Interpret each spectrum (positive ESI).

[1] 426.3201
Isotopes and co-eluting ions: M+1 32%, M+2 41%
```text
373.273, 320 <C24H37O3+ (2 H2O + NH3 lost)>
355.262, 1000 <C24H35O2+ (H9NO3 lost)>
337.251, 64
245.153, 38
```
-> Tentatively cholic acid, CC(CCC(=O)O)C1CCC2C3C(O)CC4CC(O)CCC4(C)C3CC(O)C12C (C24H40O5, [M+NH4]+). Likely class: Steroids and steroid derivatives. Confidence 0.64. RT = 1.5 min Collision energy 25.
Candidates for C24H40O5 [M+NH4]+, with the chance of each: cholic acid, CC(CCC(=O)O)C1CCC2C3C(O)CC4CC(O)CCC4(C)C3CC(O)C12C (64%); avicholic acid, CC(CCC(=O)O)C1C(O)CC2C3C(O)CC4CC(O)CCC4(C)C3CCC21C (4%); other (32%)

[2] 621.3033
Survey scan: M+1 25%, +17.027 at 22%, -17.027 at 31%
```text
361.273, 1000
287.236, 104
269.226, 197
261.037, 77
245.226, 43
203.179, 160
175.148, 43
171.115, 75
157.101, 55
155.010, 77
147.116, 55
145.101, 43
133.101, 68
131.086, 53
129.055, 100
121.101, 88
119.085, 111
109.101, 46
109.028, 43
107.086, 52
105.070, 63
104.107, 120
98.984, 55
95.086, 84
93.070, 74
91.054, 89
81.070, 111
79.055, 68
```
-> Ion formula C29H50O12P+; adduct and structure open. RT = 1.5 min Collision energy 25.

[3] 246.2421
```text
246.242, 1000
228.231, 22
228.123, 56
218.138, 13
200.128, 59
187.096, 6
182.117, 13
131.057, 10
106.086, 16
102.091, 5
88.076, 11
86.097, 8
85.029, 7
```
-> Best ion formula, uncertain: C14H32NO2+. RT = 1.5 min Collision energy 25.

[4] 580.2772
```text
580.274, 418
521.206, 1000 <C25H39KO7P+ (C3H9N lost)>
301.215, 93
280.917, 47
263.160, 47
240.097, 46
226.845, 94
226.820, 93
184.073, 140 <C5H15NO4P+>
162.955, 596 <C2H5KO4P+>
119.086, 119 <C9H11+>
104.107, 809 <C5H14NO+>
91.054, 54 <C7H7+>
86.097, 501 <C5H12N+>
```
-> Tentatively the lipid LPC 20:5 (C28H48NO7P, [M+K]+). Confidence 0.54. RT = 1.5 min Collision energy 25.

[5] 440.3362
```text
440.336, 951 <C25H46NO5+ precursor>
423.331, 86
387.288, 352
369.278, 1000 <C25H37O2+ (H9NO3 lost)>
369.224, 36
337.252, 129 <C24H33O+ (CH13NO4 lost)>
319.240, 55
283.174, 39
259.168, 30
227.115, 39
219.210, 33
177.111, 52
145.049, 47 <C6H9O4+>
133.086, 163
121.101, 33
95.085, 36
89.060, 233
85.101, 46 <C6H13+>
85.029, 252 <C4H5O2+>
```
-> [M+NH4]+ of C25H42O5; a weak lead is Cholic Acid, Methyl Ester, COC(=O)CCC(C)C1CCC2C3C(O)CC4CC(O)CCC4(C)C3CC(O)C12C or something close to it. Likely class: Steroids and steroid derivatives. Confidence 0.67. RT = 1.5 min Collision energy 25.
Candidates for C25H42O5 [M+NH4]+, with the chance of each: Cholic Acid, Methyl Ester, COC(=O)CCC(C)C1CCC2C3C(O)CC4CC(O)CCC4(C)C3CC(O)C12C (9%); CC(CC(C)C1CCC2C3C(O)CC4CC(O)CCC4(C)C3CC(O)C12C)C(=O)O (5%); 7-Methyl-cholic acid, CC(CCC(=O)O)C1CCC2C3C(CC(O)C12C)C1(C)CCC(O)CC1CC3(C)O (5%); COC(=O)CCC(C)C1CC(O)C2C3C(O)CC4CC(O)CCC4(C)C3CCC12C (4%); other (77%)

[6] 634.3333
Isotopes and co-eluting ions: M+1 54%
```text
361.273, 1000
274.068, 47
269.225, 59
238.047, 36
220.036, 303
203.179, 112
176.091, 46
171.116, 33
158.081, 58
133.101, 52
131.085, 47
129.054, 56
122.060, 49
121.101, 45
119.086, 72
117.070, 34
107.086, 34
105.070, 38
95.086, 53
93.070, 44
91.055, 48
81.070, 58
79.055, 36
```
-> Best ion formula, uncertain: C30H53NO11P+. RT = 1.5 min Collision energy 25.

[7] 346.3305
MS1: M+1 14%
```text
346.331, 1000 <C20H44NO3+ precursor>
328.320, 14
301.241, 7
284.294, 148 <C18H38NO+ (C2H6O2 lost)>
88.076, 6
```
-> [M+H]+ of C20H43NO3; a weak lead is 2-[2-(2-hydroxyethoxy)ethyl-tetradecylamino]ethanol, CCCCCCCCCCCCCCN(CCO)CCOCCO or something close to it. Likely class: Organonitrogen compounds. Confidence 0.65. RT = 1.6 min Collision energy 25.
Candidates for C20H43NO3 [M+H]+, with the chance of each: 2-[2-(2-hydroxyethoxy)ethyl-tetradecylamino]ethanol, CCCCCCCCCCCCCCN(CCO)CCOCCO (65%); other (35%)

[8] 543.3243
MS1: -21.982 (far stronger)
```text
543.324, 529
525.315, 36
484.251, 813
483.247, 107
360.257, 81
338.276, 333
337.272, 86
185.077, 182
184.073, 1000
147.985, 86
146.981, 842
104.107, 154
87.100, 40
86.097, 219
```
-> Best ion formula, uncertain: C28H49NO7P+. What was isolated is the M+1 isotope of that ion. RT = 1.6 min Collision energy 25.

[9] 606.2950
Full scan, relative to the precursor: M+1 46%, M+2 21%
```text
606.296, 333 <C30H50KNO7P+ precursor>
547.221, 1000 <C27H41KO7P+ (C3H9N lost)>
385.274, 39
301.211, 31
162.955, 620 <C2H5KO4P+>
104.107, 482 <C5H14NO+>
86.097, 433 <C5H12N+>
```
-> Probably LPC 22:6, C30H50NO7P, as [M+K]+. Another ion of the same compound would help confirm this. Confidence 0.78. RT = 1.6 min Collision energy 25.

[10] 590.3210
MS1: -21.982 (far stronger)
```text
590.321, 260 <C30H50NNaO7P+ precursor>
531.247, 1000 <C27H41NaO7P+ (C3H9N lost)>
407.255, 340
385.273, 179
146.981, 604 <C2H5NaO4P+>
104.107, 237 <C5H14NO+>
86.097, 200 <C5H12N+>
```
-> Tentatively the lipid LPC 22:6 (C30H50NO7P, [M+Na]+). Confidence 0.62. RT = 1.6 min Collision energy 25.

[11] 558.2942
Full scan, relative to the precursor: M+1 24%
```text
558.294, 542 <C26H50KNO7P+ precursor>
499.221, 1000 <C23H41KO7P+ (C3H9N lost)>
337.272, 94
162.955, 813 <C2H5KO4P+>
104.107, 31
86.097, 387 <C5H12N+>
```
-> Likely formula C26H50NO7P ([M+K]+, ion C26H50KNO7P+). Confidence 0.75. RT = 1.6 min Collision energy 25.

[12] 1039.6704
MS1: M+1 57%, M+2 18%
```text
520.339, 258
184.073, 1000 <C5H15NO4P+>
```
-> Best ion formula, uncertain: C52H101N2O14P2+. Likely class: Glycerophospholipids. Confidence 0.84. RT = 1.6 min Collision energy 25.

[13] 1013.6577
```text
1013.655, 54 <C48H100N2NaO14P2+ precursor>
520.339, 229
494.323, 353
476.313, 55
184.073, 1000
104.107, 204 <C5H14NO+>
```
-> Best ion formula, uncertain: C48H100N2NaO14P2+. Another ion of the same compound would help confirm this. Confidence 0.51. RT = 1.6 min Collision energy 25.

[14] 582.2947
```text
582.294, 441 <C28H50KNO7P+ precursor>
523.221, 1000 <C25H41KO7P+ (C3H9N lost)>
361.273, 37
184.073, 38
162.955, 651 <C2H5KO4P+>
104.107, 368 <C5H14NO+>
86.097, 369 <C5H12N+>
```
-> Likely formula C28H50NO7P ([M+K]+, ion C28H50KNO7P+). Confidence 0.74. RT = 1.6 min Collision energy 25.

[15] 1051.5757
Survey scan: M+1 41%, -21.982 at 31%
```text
526.292, 74
385.273, 1000 <C18H42O6P+>
```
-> Best ion formula, uncertain: C54H89N2O14P2+. Likely class: Glycerophospholipids. Confidence 0.81. RT = 1.6 min Collision energy 25.

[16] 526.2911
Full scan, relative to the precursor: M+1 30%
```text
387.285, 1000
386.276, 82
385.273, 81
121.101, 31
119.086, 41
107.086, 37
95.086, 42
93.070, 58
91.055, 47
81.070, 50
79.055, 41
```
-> Ion formula C27H45NO7P+; adduct and structure open. This scan alone may not settle the call. RT = 1.7 min Collision energy 25.

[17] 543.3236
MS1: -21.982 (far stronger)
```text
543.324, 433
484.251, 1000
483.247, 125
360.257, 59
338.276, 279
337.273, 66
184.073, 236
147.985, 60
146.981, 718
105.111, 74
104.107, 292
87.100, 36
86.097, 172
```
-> Ion formula C26H50NNaO7P+; adduct and structure open. Likely class: Glycerophospholipids. What was isolated is the M+1 isotope of that ion. Confidence 0.97. RT = 1.7 min Collision energy 25.

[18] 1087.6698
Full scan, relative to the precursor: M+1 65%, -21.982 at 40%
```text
568.338, 152
544.339, 91
520.339, 142
184.073, 1000 <C5H15NO4P+>
104.107, 115 <C5H14NO+>
86.097, 32
```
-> Best ion formula, uncertain: C56H101N2O14P2+. Confidence 0.59. RT = 1.7 min Collision energy 25.

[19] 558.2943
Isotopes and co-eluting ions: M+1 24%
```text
558.294, 577 <C26H50KNO7P+ precursor>
499.221, 1000 <C23H41KO7P+ (C3H9N lost)>
337.274, 64 <C21H37O3+>
184.074, 35
162.955, 619 <C2H5KO4P+>
104.107, 644 <C5H14NO+>
86.097, 376 <C5H12N+>
```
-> Probably LPC 18:2, C26H50NO7P, as [M+K]+. Confidence 0.81. RT = 1.7 min Collision energy 25.

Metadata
Organism or sample type: Mus musculus
Acquired on: Thermo Q Exactive Plus Orbitrap
This injection: material: liver; treatment: 24 h fasting, no NAC; genotype: wild type; method: positive mode, reversed phase C18; chromatography: Reversed phase; ACQUITY UPLC CSH C18 (100 x 2.1mm,1.7um)
Project: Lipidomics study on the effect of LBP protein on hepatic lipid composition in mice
